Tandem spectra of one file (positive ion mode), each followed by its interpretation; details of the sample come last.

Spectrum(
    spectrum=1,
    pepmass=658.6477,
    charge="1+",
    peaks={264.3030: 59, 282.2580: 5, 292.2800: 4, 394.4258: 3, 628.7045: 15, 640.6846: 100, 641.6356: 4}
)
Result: Ion formula C44H84NO2+; adduct and structure open. This scan alone may not settle the call. Some main peaks are unassigned, so the spectrum may be mixed. RT 3920 s.

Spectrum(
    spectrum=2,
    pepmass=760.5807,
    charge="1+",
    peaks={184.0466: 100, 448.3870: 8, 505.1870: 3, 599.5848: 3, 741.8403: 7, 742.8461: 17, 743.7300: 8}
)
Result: Ion formula probably C42H83NO8P+. This scan alone may not settle the call. RT 3915 s.

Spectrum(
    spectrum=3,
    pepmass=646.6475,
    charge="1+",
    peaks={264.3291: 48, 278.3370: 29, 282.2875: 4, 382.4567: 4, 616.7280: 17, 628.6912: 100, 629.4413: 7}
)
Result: Ion formula C43H84NO2+; adduct and structure open. This scan alone may not settle the call. Some main peaks are unassigned, so the spectrum may be mixed. RT 3962 s.

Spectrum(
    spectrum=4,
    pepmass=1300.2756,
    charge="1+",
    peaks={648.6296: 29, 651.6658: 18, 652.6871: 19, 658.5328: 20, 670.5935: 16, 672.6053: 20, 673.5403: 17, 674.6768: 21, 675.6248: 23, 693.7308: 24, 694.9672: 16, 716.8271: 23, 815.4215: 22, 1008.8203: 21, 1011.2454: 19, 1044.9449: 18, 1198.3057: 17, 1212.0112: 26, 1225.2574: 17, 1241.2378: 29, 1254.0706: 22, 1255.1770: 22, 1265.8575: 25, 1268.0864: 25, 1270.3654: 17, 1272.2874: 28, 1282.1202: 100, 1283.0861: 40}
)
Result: Ion formula probably C84H167N2O6+. This ion alone may not settle the call. Some main peaks are unassigned, so the spectrum may be mixed. RT 3922 s.

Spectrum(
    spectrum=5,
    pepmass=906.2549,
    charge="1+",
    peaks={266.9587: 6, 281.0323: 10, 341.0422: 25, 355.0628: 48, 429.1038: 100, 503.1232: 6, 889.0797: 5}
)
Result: Likely siloxane background ion. This scan alone may not settle the call. RT 3947 s.

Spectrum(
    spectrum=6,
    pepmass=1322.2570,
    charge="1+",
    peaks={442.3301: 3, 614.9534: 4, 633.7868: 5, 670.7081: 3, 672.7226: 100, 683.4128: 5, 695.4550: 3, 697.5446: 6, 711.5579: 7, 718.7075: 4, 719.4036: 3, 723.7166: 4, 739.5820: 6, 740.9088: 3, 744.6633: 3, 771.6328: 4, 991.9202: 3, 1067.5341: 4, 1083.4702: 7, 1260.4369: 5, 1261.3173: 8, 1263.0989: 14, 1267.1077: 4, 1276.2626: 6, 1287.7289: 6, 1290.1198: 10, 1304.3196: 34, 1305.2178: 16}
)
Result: Ion formula probably C84H166N2NaO6+. This ion alone may not settle the call. Some main peaks are unassigned, so the spectrum may be mixed. RT 3924 s.

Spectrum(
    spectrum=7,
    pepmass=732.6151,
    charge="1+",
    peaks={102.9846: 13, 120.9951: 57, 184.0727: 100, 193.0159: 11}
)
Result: Ranked ion formulas (unconfirmed): C42H86NO6S+ (95% of fragment height). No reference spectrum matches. RT 3932 s.

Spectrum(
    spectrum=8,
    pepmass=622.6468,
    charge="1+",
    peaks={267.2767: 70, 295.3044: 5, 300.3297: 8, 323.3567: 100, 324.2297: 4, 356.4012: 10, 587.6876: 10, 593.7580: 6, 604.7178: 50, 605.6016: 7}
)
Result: Ion formula probably C41H84NO2+. This scan alone may not settle the call. RT 3941 s.

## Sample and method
Species: Homo sapiens
Mass spectrometer: LTQ Orbitrap Velos
Run details: method: lipidomics LC-MS/MS, HSST3 column, positive mode; material: primary lung fibroblasts; treatment: icMERS-CoV infection; time: 0 h
Project: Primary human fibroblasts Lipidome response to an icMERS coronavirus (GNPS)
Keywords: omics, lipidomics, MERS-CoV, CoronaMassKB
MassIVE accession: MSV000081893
